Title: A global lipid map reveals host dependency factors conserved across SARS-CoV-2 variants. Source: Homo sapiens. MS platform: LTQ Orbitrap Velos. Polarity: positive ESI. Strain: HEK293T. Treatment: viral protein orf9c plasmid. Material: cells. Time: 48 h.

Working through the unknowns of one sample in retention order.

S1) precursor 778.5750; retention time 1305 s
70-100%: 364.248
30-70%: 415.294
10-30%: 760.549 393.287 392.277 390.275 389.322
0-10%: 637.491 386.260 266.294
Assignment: Composition C45H81NO7P+; not identified further. A better scan would help confirm this.

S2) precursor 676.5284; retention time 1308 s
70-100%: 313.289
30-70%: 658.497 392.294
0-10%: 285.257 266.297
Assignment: Likely formula C37H74NO7P ([M+H]+, ion C37H75NO7P+). Likely class: Glycerophospholipids. A better scan would help confirm this. (p = 0.93).
Assigned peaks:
- 313.289 C23H37+
- 392.294 C20H43NO4P+

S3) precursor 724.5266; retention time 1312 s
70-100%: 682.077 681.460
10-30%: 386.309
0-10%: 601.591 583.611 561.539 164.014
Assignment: Composition C39H76NNaO7P+; not identified further. A better scan would help confirm this. Some main peaks are unassigned, so the spectrum may be mixed.

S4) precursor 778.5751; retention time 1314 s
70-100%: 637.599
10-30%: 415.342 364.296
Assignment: Tentative composition C45H81NO7P+. A better scan would help confirm this.

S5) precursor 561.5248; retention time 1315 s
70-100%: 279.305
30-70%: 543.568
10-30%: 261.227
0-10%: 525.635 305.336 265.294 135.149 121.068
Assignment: Likely formula C37H68O3 ([M+H]+, ion C37H69O3+). A better scan would help confirm this. (p = 0.76).
Assigned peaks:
- 279.305 C20H39+

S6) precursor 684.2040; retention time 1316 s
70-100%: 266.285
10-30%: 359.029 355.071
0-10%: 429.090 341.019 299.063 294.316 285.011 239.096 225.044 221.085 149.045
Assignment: Likely siloxane background ion. (p = 0.95)

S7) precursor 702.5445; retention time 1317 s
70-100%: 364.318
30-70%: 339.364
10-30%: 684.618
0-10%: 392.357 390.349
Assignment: Tentative composition C39H77NO7P+. A better scan would help confirm this.

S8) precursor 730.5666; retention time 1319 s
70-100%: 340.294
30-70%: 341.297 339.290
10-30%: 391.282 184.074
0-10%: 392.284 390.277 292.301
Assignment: Tentative composition C41H79NO7P+. The selected precursor is its M+2 isotope peak. (p = 0.64)
